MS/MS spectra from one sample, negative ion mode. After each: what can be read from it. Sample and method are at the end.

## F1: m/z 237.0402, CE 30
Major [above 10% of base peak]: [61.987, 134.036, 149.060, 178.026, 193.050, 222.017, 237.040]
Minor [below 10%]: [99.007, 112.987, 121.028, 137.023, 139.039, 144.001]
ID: Ranked ion formulas (unconfirmed): C11H9O6-, score 0.97. If C11H9O6-: fragment formulas: 193.050 C10H9O4-, 149.060 C9H9O2-, 137.023 C7H5O3-. The spectrum may be mixed. Elutes at 4.7 min.

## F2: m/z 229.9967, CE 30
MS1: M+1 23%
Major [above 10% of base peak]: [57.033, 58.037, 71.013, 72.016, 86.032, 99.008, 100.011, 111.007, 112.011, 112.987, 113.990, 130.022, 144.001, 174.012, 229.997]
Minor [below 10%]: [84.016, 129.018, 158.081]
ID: Low-mass fragments fit 111.007 C5H3O3-, 99.008 C4H3O3-, 71.013 C3H3O2-. Elutes at 4.7 min.

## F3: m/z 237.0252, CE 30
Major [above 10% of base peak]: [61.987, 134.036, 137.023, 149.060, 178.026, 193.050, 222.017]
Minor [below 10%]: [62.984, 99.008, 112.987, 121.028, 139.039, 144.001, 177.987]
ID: The ion is C7H9O9-. Another ion of the same compound would help confirm this. Some main peaks are unassigned, so the spectrum may be mixed. The spectrum may be mixed. Elutes at 4.8 min.

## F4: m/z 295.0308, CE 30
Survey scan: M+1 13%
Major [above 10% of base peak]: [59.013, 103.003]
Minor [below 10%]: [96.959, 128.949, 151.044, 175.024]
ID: Ion formula probably C9H11O11-. A better scan would help confirm this. Elutes at 4.8 min.
Peak assignments: 103.003 C3H3O4- | 59.013 C2H3O2-

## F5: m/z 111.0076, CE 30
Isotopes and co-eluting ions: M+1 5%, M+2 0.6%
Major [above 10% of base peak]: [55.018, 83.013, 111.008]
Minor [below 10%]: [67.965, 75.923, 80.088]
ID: Precursor loses CO to 83.013. Low-mass fragments fit 83.013 C4H3O2-, 55.018 C3H3O-. Elutes at 4.8 min.

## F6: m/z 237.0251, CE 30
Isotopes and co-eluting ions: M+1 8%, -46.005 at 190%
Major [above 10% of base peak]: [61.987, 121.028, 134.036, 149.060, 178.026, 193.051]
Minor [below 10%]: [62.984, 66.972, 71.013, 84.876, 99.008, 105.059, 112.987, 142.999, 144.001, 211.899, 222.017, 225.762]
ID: Likely inorganic or metal-containing ion. A better scan would help confirm this. Elutes at 4.8 min.

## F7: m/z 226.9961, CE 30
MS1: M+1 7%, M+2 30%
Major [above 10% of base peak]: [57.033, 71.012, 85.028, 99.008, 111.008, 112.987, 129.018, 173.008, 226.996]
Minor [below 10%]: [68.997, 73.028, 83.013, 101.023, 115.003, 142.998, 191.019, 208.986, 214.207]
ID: Ion C6H8ClO7-, likely [M-H]- of C6H9ClO7; structure open. Elutes at 4.8 min.
Candidates, with the chance of each: 8% O=C1OC(C(O)CO)C2(O)OC12O as [M+Cl]- | 7% 5-[(1S)-1,2-dihydroxyethyl]-4-hydroperoxyoxolane-2,3-dione, O=C1OC(C(O)CO)C(OO)C1=O as [M+Cl]- | 6% 5-[(1S)-1,2-dihydroxyethyl]-3,3-dihydroxyoxolane-2,4-dione, O=C1OC(C(O)CO)C(=O)C1(O)O as [M+Cl]- | 4% O=C(O)C(O)C(O)C(Cl)C(O)C(=O)O as [M-H]- (in silico) | 75% something else
Peak assignments: 226.996 C6H8ClO7- precursor | 173.008 C6H5O6- | 142.998 C5H3O5- | 129.018 C5H5O4- | 112.987 C4HO4- | 111.008 C5H3O3- | 99.008 C4H3O3- | 85.028 C4H5O2- | 83.013 C4H3O2- | 73.028 C3H5O2- | 71.012 C3H3O2- | 57.033 C3H5O-

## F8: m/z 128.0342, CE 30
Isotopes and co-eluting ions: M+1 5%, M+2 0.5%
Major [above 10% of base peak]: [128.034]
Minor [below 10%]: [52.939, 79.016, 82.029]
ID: Ion formula probably C5H6NO3-. A better scan would help confirm this. Elutes at 4.8 min.

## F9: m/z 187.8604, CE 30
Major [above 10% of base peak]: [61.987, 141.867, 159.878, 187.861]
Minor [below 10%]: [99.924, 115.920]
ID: Likely inorganic or metal-containing ion. Elutes at 4.9 min.

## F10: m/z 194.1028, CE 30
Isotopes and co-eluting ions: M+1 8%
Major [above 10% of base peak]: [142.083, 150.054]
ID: Ion formula probably C7H16NO5-. A better scan would help confirm this. Elutes at 4.9 min.

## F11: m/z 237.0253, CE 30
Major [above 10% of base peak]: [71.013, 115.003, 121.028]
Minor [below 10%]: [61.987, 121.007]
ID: The ion is C7H9O9-. Another ion of the same compound would help confirm this. The spectrum may be mixed. Elutes at 4.9 min.

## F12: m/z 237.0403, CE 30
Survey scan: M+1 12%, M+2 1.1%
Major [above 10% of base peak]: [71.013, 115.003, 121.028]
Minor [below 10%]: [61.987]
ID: [M-H]- of C11H10O6; best candidate, uncertain: 2-(benzoyloxy)butanedioic acid, O=C(O)CC(OC(=O)c1ccccc1)C(=O)O. Class: Benzene and substituted derivatives. Elutes at 4.9 min.
Candidates for C11H10O6 [M-H]-, with the chance of each: 70% 2-(benzoyloxy)butanedioic acid, O=C(O)CC(OC(=O)c1ccccc1)C(=O)O | 30% something else
Peak assignments: 121.028 C7H5O2- | 115.003 C4H3O4- | 71.013 C3H3O2-

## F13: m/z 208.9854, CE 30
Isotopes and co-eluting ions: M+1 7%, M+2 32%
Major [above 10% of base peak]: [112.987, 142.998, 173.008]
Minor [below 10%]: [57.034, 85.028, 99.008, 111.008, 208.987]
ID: [M+Cl]- of C6H6O6; best candidate, uncertain: Dehydroascorbic acid, O=C1OC(C(O)CO)C(=O)C1=O. Elutes at 4.9 min.
Candidates for C6H6O6 [M+Cl]-, with the chance of each: 53% Dehydroascorbic acid, O=C1OC(C(O)CO)C(=O)C1=O | 47% something else
Peak assignments: 173.008 C6H5O6- | 142.998 C5H3O5- | 112.987 C4HO4- | 99.008 C4H3O3-

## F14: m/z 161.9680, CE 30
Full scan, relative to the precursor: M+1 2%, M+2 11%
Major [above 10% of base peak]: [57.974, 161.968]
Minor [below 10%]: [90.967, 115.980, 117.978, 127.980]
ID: Likely inorganic or metal-containing ion. Elutes at 4.9 min.

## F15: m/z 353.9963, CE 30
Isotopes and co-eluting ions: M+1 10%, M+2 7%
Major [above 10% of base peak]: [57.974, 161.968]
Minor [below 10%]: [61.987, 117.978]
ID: Likely inorganic or metal-containing ion. A better scan would help confirm this. Elutes at 4.9 min.

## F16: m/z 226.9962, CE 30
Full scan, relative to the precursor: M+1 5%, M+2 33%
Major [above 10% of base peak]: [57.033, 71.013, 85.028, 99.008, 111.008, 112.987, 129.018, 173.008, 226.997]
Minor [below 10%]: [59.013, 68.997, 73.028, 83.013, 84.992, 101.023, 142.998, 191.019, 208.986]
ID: Ion C6H8ClO7-, likely [M-H]- of C6H9ClO7; structure open. Elutes at 4.9 min.
Candidates, with the chance of each: 8% O=C1OC(C(O)CO)C2(O)OC12O as [M+Cl]- | 7% 5-[(1S)-1,2-dihydroxyethyl]-4-hydroperoxyoxolane-2,3-dione, O=C1OC(C(O)CO)C(OO)C1=O as [M+Cl]- | 6% 5-[(1S)-1,2-dihydroxyethyl]-3,3-dihydroxyoxolane-2,4-dione, O=C1OC(C(O)CO)C(=O)C1(O)O as [M+Cl]- | 4% O=C(O)C(O)C(O)C(Cl)C(O)C(=O)O as [M-H]- (in silico) | 75% something else
Peak assignments: 226.997 C6H8ClO7- precursor | 191.019 C6H7O7- | 173.008 C6H5O6- | 142.998 C5H3O5- | 129.018 C5H5O4- | 112.987 C4HO4- | 111.008 C5H3O3- | 99.008 C4H3O3- | 85.028 C4H5O2- | 83.013 C4H3O2- | 71.013 C3H3O2- | 57.033 C3H5O-

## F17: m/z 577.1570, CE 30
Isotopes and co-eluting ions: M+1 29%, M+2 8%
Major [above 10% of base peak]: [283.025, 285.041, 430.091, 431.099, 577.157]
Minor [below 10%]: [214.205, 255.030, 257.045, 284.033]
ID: [M-H]- of C27H30O14; probably Kaempferitrin, CC1OC(Oc2cc(O)c3c(=O)c(OC4OC(C)C(O)C(O)C4O)c(-c4ccc(O)cc4)oc3c2)C(O)C(O)C1O or a near isomer. Elutes at 4.9 min.

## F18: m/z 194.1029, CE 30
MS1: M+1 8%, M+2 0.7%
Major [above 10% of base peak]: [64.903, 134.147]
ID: Ion formula probably C7H16NO5-. A better scan would help confirm this. Elutes at 5.0 min.

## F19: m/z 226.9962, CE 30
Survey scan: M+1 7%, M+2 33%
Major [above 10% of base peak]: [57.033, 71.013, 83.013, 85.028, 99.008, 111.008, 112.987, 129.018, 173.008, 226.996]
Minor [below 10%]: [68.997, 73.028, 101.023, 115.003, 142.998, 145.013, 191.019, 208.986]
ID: Ion C6H8ClO7-, likely [M-H]- of C6H9ClO7; structure open. Elutes at 5.0 min.
Candidates, with the chance of each: 8% O=C1OC(C(O)CO)C2(O)OC12O as [M+Cl]- | 7% 5-[(1S)-1,2-dihydroxyethyl]-4-hydroperoxyoxolane-2,3-dione, O=C1OC(C(O)CO)C(OO)C1=O as [M+Cl]- | 6% 5-[(1S)-1,2-dihydroxyethyl]-3,3-dihydroxyoxolane-2,4-dione, O=C1OC(C(O)CO)C(=O)C1(O)O as [M+Cl]- | 4% O=C(O)C(O)C(O)C(Cl)C(O)C(=O)O as [M-H]- (in silico) | 75% something else
Peak assignments: 226.996 C6H8ClO7- precursor | 173.008 C6H5O6- | 142.998 C5H3O5- | 129.018 C5H5O4- | 112.987 C4HO4- | 111.008 C5H3O3- | 99.008 C4H3O3- | 85.028 C4H5O2- | 83.013 C4H3O2- | 73.028 C3H5O2- | 71.013 C3H3O2- | 57.033 C3H5O-

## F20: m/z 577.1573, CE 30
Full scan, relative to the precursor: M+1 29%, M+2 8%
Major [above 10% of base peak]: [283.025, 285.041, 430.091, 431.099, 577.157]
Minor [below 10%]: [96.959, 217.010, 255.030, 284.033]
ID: [M-H]- of C27H30O14; probably Kaempferitrin, CC1OC(Oc2cc(O)c3c(=O)c(OC4OC(C)C(O)C(O)C4O)c(-c4ccc(O)cc4)oc3c2)C(O)C(O)C1O or a near isomer. Elutes at 5.0 min.

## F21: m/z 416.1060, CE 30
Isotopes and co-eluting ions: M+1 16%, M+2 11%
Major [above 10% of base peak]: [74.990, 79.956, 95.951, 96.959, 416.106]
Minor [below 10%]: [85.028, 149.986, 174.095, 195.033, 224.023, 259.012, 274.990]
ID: No confident match or formula. Elutes at 5.0 min.

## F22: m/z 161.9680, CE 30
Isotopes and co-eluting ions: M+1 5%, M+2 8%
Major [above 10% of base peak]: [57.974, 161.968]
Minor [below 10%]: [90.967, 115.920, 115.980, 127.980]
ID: Likely inorganic or metal-containing ion. Elutes at 5.0 min.

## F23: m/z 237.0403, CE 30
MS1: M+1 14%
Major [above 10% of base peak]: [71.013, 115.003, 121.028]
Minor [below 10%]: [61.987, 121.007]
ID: [M-H]- of C11H10O6; best candidate, uncertain: 2-(benzoyloxy)butanedioic acid, O=C(O)CC(OC(=O)c1ccccc1)C(=O)O. Class: Benzene and substituted derivatives. Elutes at 5.0 min.
Candidates for C11H10O6 [M-H]-, with the chance of each: 70% 2-(benzoyloxy)butanedioic acid, O=C(O)CC(OC(=O)c1ccccc1)C(=O)O | 30% something else
Peak assignments: 121.028 C7H5O2- | 115.003 C4H3O4- | 71.013 C3H3O2-

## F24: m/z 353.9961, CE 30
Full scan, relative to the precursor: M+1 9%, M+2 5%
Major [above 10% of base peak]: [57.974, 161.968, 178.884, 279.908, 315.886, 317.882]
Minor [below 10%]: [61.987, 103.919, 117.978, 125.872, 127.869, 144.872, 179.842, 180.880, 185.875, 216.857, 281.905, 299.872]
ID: Likely inorganic or metal-containing ion. Elutes at 5.0 min.

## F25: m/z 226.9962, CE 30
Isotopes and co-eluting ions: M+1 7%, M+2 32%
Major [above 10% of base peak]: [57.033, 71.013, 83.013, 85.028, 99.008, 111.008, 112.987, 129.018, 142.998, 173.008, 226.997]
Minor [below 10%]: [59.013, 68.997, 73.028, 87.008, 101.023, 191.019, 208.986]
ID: Ion C6H8ClO7-, likely [M-H]- of C6H9ClO7; structure open. Elutes at 5.1 min.
Candidates, with the chance of each: 8% O=C1OC(C(O)CO)C2(O)OC12O as [M+Cl]- | 7% 5-[(1S)-1,2-dihydroxyethyl]-4-hydroperoxyoxolane-2,3-dione, O=C1OC(C(O)CO)C(OO)C1=O as [M+Cl]- | 6% 5-[(1S)-1,2-dihydroxyethyl]-3,3-dihydroxyoxolane-2,4-dione, O=C1OC(C(O)CO)C(=O)C1(O)O as [M+Cl]- | 4% O=C(O)C(O)C(O)C(Cl)C(O)C(=O)O as [M-H]- (in silico) | 75% something else
Peak assignments: 226.997 C6H8ClO7- precursor | 191.019 C6H7O7- | 173.008 C6H5O6- | 142.998 C5H3O5- | 129.018 C5H5O4- | 112.987 C4HO4- | 111.008 C5H3O3- | 99.008 C4H3O3- | 85.028 C4H5O2- | 83.013 C4H3O2- | 73.028 C3H5O2- | 71.013 C3H3O2- | 57.033 C3H5O-

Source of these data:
Organism or sample type: Arabidopsis thaliana
Instrument: Thermo Q Exactive HF hybrid Orbitrap
Run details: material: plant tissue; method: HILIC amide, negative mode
Project: Arabidopsis Nit1 knockout metabolomics
